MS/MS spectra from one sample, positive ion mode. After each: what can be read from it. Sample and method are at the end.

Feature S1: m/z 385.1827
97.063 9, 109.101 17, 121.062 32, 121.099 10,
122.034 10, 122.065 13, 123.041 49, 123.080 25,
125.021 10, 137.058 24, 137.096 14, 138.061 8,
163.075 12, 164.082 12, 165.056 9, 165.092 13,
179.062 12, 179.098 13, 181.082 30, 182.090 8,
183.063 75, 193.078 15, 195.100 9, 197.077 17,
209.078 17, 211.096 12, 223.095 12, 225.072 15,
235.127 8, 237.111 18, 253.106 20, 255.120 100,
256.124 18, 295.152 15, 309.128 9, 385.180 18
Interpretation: Tentative composition C17H30NaO8+. Elutes at 7.3 min.
Peaks: m/z 385.180 C17H30NaO8+ (precursor) | m/z 309.128 C14H22NaO6+ (C3H8O2 lost) | m/z 225.072 C9H14NaO5+ (C8H16O3 lost) | m/z 211.096 C11H15O4+ (C6H15NaO4 lost) | m/z 197.077 C8H14NaO4+ (C9H16O4 lost) | m/z 164.082 C10H12O2+• | m/z 163.075 C10H11O2+ | m/z 137.096 C9H13O+ | m/z 125.021 C4H6NaO3+ | m/z 121.062 C6H10NaO+ | m/z 109.101 C8H13+ | m/z 97.063 C6H9O+

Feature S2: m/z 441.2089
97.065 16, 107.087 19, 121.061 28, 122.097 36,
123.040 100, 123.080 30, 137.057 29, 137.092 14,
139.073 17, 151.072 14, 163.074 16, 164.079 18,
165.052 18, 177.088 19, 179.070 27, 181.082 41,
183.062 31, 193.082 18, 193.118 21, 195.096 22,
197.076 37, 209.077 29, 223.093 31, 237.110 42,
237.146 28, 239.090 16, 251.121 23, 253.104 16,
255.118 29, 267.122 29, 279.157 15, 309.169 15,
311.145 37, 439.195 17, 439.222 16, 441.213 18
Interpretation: Ion C20H34NaO9+, likely [M+Na]+ of C20H34O9; structure open. A better scan would help confirm this. Elutes at 6.9 min.
Peaks: m/z 309.169 C17H25O5+ (C3H9NaO4 lost) | m/z 267.122 C14H19O5+ (C6H15NaO4 lost) | m/z 255.118 C11H20NaO5+ (C9H14O4 lost) | m/z 239.090 C12H15O5+ | m/z 223.093 C10H16NaO4+ | m/z 193.118 C10H18NaO2+ | m/z 193.082 C9H14NaO3+ | m/z 183.062 C7H12NaO4+ | m/z 179.070 C10H11O3+ | m/z 177.088 C9H14NaO2+ | m/z 165.052 C7H10NaO3+ | m/z 163.074 C10H11O2+ | m/z 151.072 C7H12NaO2+ | m/z 139.073 C6H12NaO2+ | m/z 137.092 C7H14NaO+ | m/z 121.061 C6H10NaO+ | m/z 97.065 C6H9O+

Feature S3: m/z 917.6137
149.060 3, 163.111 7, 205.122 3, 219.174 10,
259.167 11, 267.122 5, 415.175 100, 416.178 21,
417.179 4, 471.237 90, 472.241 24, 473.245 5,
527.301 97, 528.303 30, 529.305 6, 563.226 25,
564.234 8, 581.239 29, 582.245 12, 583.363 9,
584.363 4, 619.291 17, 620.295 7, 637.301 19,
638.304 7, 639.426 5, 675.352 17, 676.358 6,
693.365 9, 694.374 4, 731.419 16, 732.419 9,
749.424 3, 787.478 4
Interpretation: [M+H]+ of C56H84O10; best candidate, uncertain: CC(C)(C)c1cc(CCC(=O)OCC(CO)(COC(=O)CCc2cc(C(C)(C)C)c(O)c(C(C)(C)C)c2)COC(=O)CCc2cc(C(C)(C)C)c(O)c(C(C)(C)C)c2)cc(C(C)(C)C)c1O. A better scan would help confirm this. Elutes at 7.0 min.
Peaks: m/z 693.365 C40H53O10+ | m/z 675.352 C40H51O9+ | m/z 639.426 C39H59O7+ | m/z 637.301 C36H45O10+ | m/z 619.291 C36H43O9+ | m/z 583.363 C35H51O7+ | m/z 581.239 C32H37O10+ | m/z 563.226 C32H35O9+ | m/z 527.301 C31H43O7+ | m/z 471.237 C27H35O7+ | m/z 415.175 C23H27O7+ | m/z 267.122 C14H19O5+ | m/z 259.167 C17H23O2+ | m/z 219.174 C15H23O+ | m/z 163.111 C11H15O+
Ranked candidates for C56H84O10 [M+H]+: CC(C)(C)c1cc(CCC(=O)OCC(CO)(COC(=O)CCc2cc(C(C)(C)C)c(O)c(C(C)(C)C)c2)COC(=O)CCc2cc(C(C)(C)C)c(O)c(C(C)(C)C)c2)cc(C(C)(C)C)c1O: 0.68 | none of these: 0.32

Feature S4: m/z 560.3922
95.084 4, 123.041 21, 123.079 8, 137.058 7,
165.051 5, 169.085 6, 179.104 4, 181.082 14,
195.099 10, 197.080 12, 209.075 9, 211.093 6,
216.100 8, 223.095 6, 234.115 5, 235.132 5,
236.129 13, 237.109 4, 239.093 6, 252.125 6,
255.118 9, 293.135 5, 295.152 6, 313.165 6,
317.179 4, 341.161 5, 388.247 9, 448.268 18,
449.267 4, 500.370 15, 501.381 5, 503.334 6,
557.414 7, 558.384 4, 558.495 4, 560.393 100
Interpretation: Tentative composition C31H55NNaO6+. A better scan would help confirm this. Elutes at 6.7 min.
Peaks: m/z 560.393 C31H55NNaO6+ (precursor) | m/z 501.381 C31H51NO4+• | m/z 448.268 C23H39NNaO6+ (C8H16 lost) | m/z 388.247 C21H35NNaO4+ (C10H20O2 lost) | m/z 313.165 C16H25O6+ | m/z 236.129 C13H18NO3+ | m/z 235.132 C14H19O3+ | m/z 223.095 C12H15O4+ | m/z 211.093 C9H16NaO4+ | m/z 197.080 C10H13O4+ | m/z 179.104 C9H16NaO2+ | m/z 169.085 C9H13O3+ | m/z 165.051 C7H10NaO3+ | m/z 95.084 C7H11+

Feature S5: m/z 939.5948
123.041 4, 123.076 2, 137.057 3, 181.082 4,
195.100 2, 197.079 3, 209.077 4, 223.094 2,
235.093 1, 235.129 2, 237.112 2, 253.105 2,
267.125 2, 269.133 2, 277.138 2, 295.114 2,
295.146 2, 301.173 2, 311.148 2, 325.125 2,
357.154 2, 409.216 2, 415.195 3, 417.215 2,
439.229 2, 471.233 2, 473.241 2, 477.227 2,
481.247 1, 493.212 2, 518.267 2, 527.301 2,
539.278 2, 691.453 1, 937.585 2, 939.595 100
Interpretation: [M+Na]+ of C56H84O10; best candidate, uncertain: CC(C)(C)c1cc(CCC(=O)OCC(CO)(COC(=O)CCc2cc(C(C)(C)C)c(O)c(C(C)(C)C)c2)COC(=O)CCc2cc(C(C)(C)C)c(O)c(C(C)(C)C)c2)cc(C(C)(C)C)c1O. This ion alone may not settle the call. Elutes at 7.0 min.
Peaks: m/z 939.595 C56H84NaO10+ (precursor) | m/z 527.301 C31H43O7+ | m/z 518.267 C32H38O6+• | m/z 477.227 C29H33O6+ | m/z 473.241 C32H34NaO2+ | m/z 417.215 C29H30NaO+ | m/z 415.195 C20H31O9+ | m/z 357.154 C17H25O8+ | m/z 311.148 C16H23O6+ | m/z 295.114 C13H20NaO6+ | m/z 277.138 C14H22NaO4+ | m/z 269.133 C12H22NaO5+ | m/z 235.129 C12H20NaO3+ | m/z 235.093 C11H16NaO4+

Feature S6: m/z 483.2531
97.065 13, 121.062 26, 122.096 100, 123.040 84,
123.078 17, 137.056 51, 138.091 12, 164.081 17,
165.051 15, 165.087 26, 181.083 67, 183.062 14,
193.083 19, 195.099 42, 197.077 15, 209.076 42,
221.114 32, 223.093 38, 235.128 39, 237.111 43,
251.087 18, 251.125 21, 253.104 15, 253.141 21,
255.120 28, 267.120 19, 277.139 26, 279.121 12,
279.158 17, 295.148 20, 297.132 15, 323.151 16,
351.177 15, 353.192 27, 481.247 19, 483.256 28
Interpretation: Tentative composition C23H40NaO9+. A better scan would help confirm this. Elutes at 7.4 min.
Peaks: m/z 483.256 C23H40NaO9+ (precursor) | m/z 351.177 C17H28NaO6+ (C6H12O3 lost) | m/z 297.132 C15H21O6+ (C8H19NaO3 lost) | m/z 279.158 C16H23O4+ | m/z 279.121 C13H20NaO5+ | m/z 277.139 C14H22NaO4+ | m/z 253.104 C11H18NaO5+ | m/z 251.125 C12H20NaO4+ | m/z 251.087 C11H16NaO5+ | m/z 235.128 C12H20NaO3+ | m/z 223.093 C10H16NaO4+ | m/z 221.114 C11H18NaO3+ | m/z 197.077 C8H14NaO4+ | m/z 193.083 C9H14NaO3+ | m/z 183.062 C7H12NaO4+ | m/z 165.087 C8H14NaO2+ | m/z 165.051 C7H10NaO3+ | m/z 164.081 C10H12O2+• | m/z 121.062 C6H10NaO+ | m/z 97.065 C6H9O+

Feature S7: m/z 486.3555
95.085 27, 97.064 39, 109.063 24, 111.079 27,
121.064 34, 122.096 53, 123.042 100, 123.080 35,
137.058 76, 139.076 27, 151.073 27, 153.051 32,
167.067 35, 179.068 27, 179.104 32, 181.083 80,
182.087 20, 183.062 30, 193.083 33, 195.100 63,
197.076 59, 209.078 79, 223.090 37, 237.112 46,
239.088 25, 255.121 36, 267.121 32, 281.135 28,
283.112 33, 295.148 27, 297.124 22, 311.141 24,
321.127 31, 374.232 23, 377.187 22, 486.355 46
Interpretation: Low-mass fragments fit 122.096 C8H12N+, 95.085 C7H11+. Elutes at 6.9 min.

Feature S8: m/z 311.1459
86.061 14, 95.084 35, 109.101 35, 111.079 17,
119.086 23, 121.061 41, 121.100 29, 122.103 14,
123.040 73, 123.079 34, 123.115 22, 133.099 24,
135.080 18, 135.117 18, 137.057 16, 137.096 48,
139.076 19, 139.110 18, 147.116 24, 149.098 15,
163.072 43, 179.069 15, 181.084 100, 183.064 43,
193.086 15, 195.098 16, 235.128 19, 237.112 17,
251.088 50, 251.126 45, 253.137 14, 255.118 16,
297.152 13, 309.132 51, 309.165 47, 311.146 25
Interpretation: Tentative composition C14H24NaO6+. A better scan would help confirm this. Elutes at 6.8 min.
Peaks: m/z 311.146 C14H24NaO6+ (precursor) | m/z 255.118 C11H20NaO5+ (C3H4O lost) | m/z 251.088 C11H16NaO5+ (C3H8O lost) | m/z 235.128 C12H20NaO3+ (C2H4O3 lost) | m/z 193.086 C11H13O3+ (C3H11NaO3 lost) | m/z 183.064 C9H11O4+ (C5H13NaO2 lost) | m/z 163.072 C8H12NaO2+ (C6H12O4 lost) | m/z 147.116 C11H15+ (C3H9NaO6 lost) | m/z 139.110 C9H15O+ (C5H9NaO5 lost) | m/z 137.096 C9H13O+ (C5H11NaO5 lost) | m/z 135.117 C10H15+ (C4H9NaO6 lost) | m/z 135.080 C9H11O+ (C5H13NaO5 lost) | m/z 123.115 C9H15+ (C5H9NaO6 lost) | m/z 121.100 C9H13+ (C5H11NaO6 lost) | m/z 121.061 C6H10NaO+ (C8H14O5 lost) | m/z 109.101 C8H13+ | m/z 95.084 C7H11+

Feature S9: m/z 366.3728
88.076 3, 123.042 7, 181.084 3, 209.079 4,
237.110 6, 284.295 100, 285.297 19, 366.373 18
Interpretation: Ion C24H48NO+, likely [M+H]+ of C24H47NO; structure open. A better scan would help confirm this. Elutes at 7.2 min.
Peaks: m/z 366.373 C24H48NO+ (precursor) | m/z 284.295 C18H38NO+ (C6H10 lost)

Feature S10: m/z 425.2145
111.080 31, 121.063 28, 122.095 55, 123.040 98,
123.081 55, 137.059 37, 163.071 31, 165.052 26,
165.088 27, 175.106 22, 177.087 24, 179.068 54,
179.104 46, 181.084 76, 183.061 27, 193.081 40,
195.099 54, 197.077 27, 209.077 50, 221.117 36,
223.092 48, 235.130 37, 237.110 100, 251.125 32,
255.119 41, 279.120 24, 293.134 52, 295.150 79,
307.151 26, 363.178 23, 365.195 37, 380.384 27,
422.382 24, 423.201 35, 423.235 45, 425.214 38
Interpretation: Ion C20H34NaO8+, likely [M+Na]+ of C20H34O8; structure open. A better scan would help confirm this. Elutes at 7.0 min.
Peaks: m/z 425.214 C20H34NaO8+ (precursor) | m/z 365.195 C20H29O6+ (H5NaO2 lost) | m/z 295.150 C14H24NaO5+ (C6H10O3 lost) | m/z 293.134 C14H22NaO5+ (C6H12O3 lost) | m/z 279.120 C13H20NaO5+ (C7H14O3 lost) | m/z 255.119 C11H20NaO5+ (C9H14O3 lost) | m/z 235.130 C12H20NaO3+ (C8H14O5 lost) | m/z 223.092 C10H16NaO4+ | m/z 221.117 C13H17O3+ | m/z 197.077 C8H14NaO4+ | m/z 193.081 C9H14NaO3+ | m/z 183.061 C7H12NaO4+ | m/z 179.104 C9H16NaO2+ | m/z 179.068 C8H12NaO3+ | m/z 177.087 C9H14NaO2+ | m/z 165.088 C8H14NaO2+ | m/z 165.052 C7H10NaO3+ | m/z 163.071 C8H12NaO2+ | m/z 121.063 C8H9O+ | m/z 111.080 C7H11O+

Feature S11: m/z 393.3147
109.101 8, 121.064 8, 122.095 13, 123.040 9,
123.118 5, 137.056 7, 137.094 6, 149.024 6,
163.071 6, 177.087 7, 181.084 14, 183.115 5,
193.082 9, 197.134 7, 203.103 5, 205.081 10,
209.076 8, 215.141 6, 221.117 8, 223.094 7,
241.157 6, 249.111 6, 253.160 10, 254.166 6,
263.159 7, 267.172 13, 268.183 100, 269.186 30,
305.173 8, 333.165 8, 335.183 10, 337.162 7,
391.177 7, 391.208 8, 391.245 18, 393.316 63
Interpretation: Ion formula C28H41O+; adduct and structure open. A better scan would help confirm this. Elutes at 7.4 min.

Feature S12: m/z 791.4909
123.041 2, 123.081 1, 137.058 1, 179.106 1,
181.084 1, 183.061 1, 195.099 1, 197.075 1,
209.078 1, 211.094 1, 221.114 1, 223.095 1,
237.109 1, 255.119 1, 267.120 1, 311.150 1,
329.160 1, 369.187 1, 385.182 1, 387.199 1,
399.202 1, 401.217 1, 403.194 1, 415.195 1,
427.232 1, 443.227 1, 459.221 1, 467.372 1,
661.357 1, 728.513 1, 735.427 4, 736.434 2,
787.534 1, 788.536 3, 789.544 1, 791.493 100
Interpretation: Tentative composition C42H72NaO12+. A better scan would help confirm this. Elutes at 7.2 min.
Peaks: m/z 791.493 C42H72NaO12+ (precursor) | m/z 736.434 C38H65NaO12+• | m/z 735.427 C38H64NaO12+ (C4H8 lost) | m/z 661.357 C34H54NaO11+ (C8H18O lost) | m/z 443.227 C22H35O9+ | m/z 427.232 C22H35O8+ | m/z 401.217 C20H33O8+ | m/z 399.202 C20H31O8+ | m/z 329.160 C16H25O7+ | m/z 255.119 C11H20NaO5+ | m/z 221.114 C11H18NaO3+ | m/z 211.094 C9H16NaO4+ | m/z 183.061 C7H12NaO4+ | m/z 179.106 C11H15O2+

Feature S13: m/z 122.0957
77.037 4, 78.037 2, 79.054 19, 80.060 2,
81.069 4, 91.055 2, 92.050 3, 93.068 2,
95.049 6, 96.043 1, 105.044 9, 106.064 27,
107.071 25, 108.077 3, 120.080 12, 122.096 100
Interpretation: Tentative composition C8H12N+. A better scan would help confirm this. Elutes at 6.9 min.

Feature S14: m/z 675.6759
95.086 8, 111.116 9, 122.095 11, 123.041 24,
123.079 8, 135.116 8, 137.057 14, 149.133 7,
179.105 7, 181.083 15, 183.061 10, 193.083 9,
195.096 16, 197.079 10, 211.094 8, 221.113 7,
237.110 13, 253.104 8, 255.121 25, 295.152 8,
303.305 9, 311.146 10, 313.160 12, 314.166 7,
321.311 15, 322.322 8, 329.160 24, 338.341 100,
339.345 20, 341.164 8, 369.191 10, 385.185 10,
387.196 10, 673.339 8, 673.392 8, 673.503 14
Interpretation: Tentative composition C44H87N2O2+. Some main peaks are unassigned, so the spectrum may be mixed. Elutes at 6.8 min.

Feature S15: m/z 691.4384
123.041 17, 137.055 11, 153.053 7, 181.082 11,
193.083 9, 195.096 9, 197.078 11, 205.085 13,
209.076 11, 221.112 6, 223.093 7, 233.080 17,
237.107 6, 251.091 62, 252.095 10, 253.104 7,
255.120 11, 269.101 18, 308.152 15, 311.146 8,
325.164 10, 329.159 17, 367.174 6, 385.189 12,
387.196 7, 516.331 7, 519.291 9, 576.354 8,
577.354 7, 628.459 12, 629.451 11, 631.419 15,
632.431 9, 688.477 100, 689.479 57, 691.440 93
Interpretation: Ion C37H64NaO10+, likely [M+Na]+ of C37H64O10; structure open. Elutes at 7.1 min.
Peaks: m/z 691.440 C37H64NaO10+ (precursor) | m/z 519.291 C27H44NaO8+ (C10H20O2 lost) | m/z 387.196 C17H32NaO8+ | m/z 329.159 C16H25O7+ | m/z 325.164 C17H25O6+ | m/z 269.101 C13H17O6+ | m/z 253.104 C11H18NaO5+ | m/z 251.091 C13H15O5+ | m/z 233.080 C13H13O4+ | m/z 223.093 C10H16NaO4+ | m/z 221.112 C11H18NaO3+ | m/z 205.085 C12H13O3+ | m/z 197.078 C8H14NaO4+ | m/z 193.083 C9H14NaO3+ | m/z 153.053 C8H9O3+

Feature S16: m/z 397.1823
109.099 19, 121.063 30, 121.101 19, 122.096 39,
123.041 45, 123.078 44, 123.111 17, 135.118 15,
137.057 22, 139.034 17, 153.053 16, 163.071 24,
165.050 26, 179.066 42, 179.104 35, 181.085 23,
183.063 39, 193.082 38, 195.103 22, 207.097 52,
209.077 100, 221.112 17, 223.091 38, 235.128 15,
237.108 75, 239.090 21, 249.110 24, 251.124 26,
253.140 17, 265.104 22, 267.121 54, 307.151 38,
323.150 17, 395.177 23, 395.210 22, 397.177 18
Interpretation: Ion C18H30NaO8+, likely [M+Na]+ of C18H30O8; structure open. A better scan would help confirm this. Elutes at 7.3 min.
Peaks: m/z 397.177 C18H30NaO8+ (precursor) | m/z 265.104 C12H18NaO5+ (C6H12O3 lost) | m/z 253.140 C12H22NaO4+ (C6H8O4 lost) | m/z 251.124 C12H20NaO4+ (C6H10O4 lost) | m/z 249.110 C12H18NaO4+ (C6H12O4 lost) | m/z 239.090 C12H15O5+ (C6H15NaO3 lost) | m/z 235.128 C12H20NaO3+ (C6H10O5 lost) | m/z 223.091 C10H16NaO4+ (C8H14O4 lost) | m/z 221.112 C11H18NaO3+ (C7H12O5 lost) | m/z 207.097 C10H16NaO3+ (C8H14O5 lost) | m/z 193.082 C9H14NaO3+ | m/z 179.104 C9H16NaO2+ | m/z 179.066 C8H12NaO3+ | m/z 165.050 C7H10NaO3+ | m/z 163.071 C8H12NaO2+ | m/z 153.053 C8H9O3+ | m/z 121.101 C9H13+ | m/z 121.063 C6H10NaO+

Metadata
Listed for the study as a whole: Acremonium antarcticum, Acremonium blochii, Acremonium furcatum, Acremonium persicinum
Acquired on: impact HD
Preparation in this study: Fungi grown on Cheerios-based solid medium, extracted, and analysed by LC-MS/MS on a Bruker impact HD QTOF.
Study design: Diverse fungal isolates were grown on a Cheerios-based medium and their extracts profiled by LC-MS/MS for GNPS molecular networking. Runs include fungal samples, medium controls, blanks and pooled QC.
Sample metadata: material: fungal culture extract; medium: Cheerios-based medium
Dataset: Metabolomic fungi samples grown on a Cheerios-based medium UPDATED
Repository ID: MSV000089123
